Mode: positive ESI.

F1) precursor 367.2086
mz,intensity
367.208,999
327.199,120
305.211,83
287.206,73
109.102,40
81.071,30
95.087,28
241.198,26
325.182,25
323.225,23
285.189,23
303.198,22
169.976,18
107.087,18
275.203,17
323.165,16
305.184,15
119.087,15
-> The ion is C18H32NaO6+. Another ion of the same compound would help confirm this. It comes off at 4.9 min.

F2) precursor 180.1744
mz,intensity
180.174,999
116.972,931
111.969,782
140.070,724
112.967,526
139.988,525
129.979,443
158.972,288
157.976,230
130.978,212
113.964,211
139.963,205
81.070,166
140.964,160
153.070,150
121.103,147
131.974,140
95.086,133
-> Tentative composition C12H22N+. Much of the strong signal is not assigned to this ion. It comes off at 4.8 min.

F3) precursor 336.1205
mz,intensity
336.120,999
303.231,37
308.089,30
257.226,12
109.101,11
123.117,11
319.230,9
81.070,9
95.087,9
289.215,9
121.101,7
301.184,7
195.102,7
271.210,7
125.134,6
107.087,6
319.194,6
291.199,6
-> Tentative composition C18H19NNaO4+. It comes off at 5.1 min.

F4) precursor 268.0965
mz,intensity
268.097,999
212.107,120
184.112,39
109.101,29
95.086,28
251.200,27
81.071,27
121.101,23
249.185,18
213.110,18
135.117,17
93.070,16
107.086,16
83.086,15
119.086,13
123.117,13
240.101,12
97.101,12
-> Tentative composition C16H14NO3+. It comes off at 5.0 min.

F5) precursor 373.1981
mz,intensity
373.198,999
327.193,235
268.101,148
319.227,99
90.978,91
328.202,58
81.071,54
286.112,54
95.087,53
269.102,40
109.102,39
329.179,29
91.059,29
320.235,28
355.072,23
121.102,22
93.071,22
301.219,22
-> The ion is C20H30NaO5+. It comes off at 5.0 min.

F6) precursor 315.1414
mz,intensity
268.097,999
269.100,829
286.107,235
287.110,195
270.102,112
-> Losses from the precursor: C2H4 to 287.110, C2H6O to 269.100. It comes off at 4.8 min.

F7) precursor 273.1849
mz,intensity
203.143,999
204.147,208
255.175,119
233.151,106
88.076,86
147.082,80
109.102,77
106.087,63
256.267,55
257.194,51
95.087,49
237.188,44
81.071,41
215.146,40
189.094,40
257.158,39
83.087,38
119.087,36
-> Losses from the precursor: H2O to 255.175. Ranked ion formulas (unconfirmed): C18H25O2+, score 0.70. If C18H25O2+: fragment formulas: 255.175 C18H23O+, 203.143 C14H19O+, 109.102 C8H13+. It comes off at 5.0 min.

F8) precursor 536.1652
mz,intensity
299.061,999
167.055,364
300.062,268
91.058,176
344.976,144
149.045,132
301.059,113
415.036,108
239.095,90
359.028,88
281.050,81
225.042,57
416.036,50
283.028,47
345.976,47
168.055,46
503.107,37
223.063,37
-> Likely siloxane background ion. It comes off at 4.9 min.

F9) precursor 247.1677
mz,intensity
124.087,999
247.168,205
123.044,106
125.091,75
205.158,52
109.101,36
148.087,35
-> Tentative composition C16H23O2+. It comes off at 5.0 min.

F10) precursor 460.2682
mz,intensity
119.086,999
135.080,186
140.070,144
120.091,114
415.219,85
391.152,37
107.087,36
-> By mass alone: 135.080 C9H11O+, 119.086 C9H11+. It comes off at 4.9 min.

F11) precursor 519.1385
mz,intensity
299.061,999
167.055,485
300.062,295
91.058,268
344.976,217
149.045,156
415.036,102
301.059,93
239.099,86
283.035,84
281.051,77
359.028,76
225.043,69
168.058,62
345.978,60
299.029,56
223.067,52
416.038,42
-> Likely siloxane background ion. It comes off at 4.9 min.

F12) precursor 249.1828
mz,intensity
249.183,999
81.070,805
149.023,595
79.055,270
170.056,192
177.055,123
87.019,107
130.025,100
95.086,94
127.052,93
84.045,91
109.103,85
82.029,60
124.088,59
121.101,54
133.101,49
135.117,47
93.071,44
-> The ion is C14H26NaO2+. Another ion of the same compound would help confirm this. It comes off at 5.1 min.

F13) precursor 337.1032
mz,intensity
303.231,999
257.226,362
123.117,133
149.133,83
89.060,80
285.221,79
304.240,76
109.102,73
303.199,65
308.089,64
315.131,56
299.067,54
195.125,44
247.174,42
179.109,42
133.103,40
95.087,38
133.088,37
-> By mass alone: 123.117 C9H15+, 109.102 C8H13+, 89.060 C4H9O2+. It comes off at 5.1 min.

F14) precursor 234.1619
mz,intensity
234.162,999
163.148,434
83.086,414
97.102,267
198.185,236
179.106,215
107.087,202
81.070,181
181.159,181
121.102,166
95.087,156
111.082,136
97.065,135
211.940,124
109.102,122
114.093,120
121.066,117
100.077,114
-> Losses from the precursor: HCl to 198.185. By mass alone: 163.148 C12H19+, 121.102 C9H13+, 97.102 C7H13+, 97.065 C6H9O+, 83.086 C6H11+, 81.070 C6H9+. It comes off at 5.0 min.

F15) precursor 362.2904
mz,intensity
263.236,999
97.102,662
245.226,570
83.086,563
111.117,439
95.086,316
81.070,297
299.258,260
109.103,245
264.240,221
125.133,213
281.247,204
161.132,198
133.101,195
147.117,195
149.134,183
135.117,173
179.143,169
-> Tentative composition C19H40NO5+. It comes off at 5.1 min.
Peak assignments: m/z 299.258 C18H35O3+ (CH5NO2 lost); m/z 281.247 C18H33O2+ (CH7NO3 lost); m/z 245.226 C18H29+; m/z 179.143 C12H19O+; m/z 161.132 C12H17+; m/z 147.117 C11H15+; m/z 135.117 C10H15+; m/z 133.101 C10H13+; m/z 125.133 C9H17+; m/z 111.117 C8H15+; m/z 97.102 C7H13+; m/z 95.086 C7H11+; m/z 83.086 C6H11+; m/z 81.070 C6H9+

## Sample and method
Instrument: Q Exactive
Preparation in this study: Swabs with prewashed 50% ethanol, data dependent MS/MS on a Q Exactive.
Run type: pooled QC
Study: MS Group 4 Person 4.1 through 4.4
